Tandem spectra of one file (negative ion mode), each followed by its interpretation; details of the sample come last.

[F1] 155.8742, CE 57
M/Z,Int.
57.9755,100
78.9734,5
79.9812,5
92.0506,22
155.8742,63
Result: Likely inorganic or metal-containing ion. RT = 1.1 min

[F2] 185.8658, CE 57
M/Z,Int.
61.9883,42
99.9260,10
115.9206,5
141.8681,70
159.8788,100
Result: Likely inorganic or metal-containing ion. RT = 4.4 min

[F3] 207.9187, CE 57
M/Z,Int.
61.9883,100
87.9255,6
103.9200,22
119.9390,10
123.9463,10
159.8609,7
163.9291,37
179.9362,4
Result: Likely inorganic or metal-containing ion. RT = 4.4 min

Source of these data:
Source given for the study: Eggerthella lenta
Mass spectrometer: Thermo Q Exactive HF hybrid Orbitrap
This injection: strain: c; time: 56; chromatography: HILIC; ACQUITY UPLC BEH Amide (150 x 2.1mm,1.7um); material: Bacterial culture supernatant; sample: R_c_TP4i_3
Study: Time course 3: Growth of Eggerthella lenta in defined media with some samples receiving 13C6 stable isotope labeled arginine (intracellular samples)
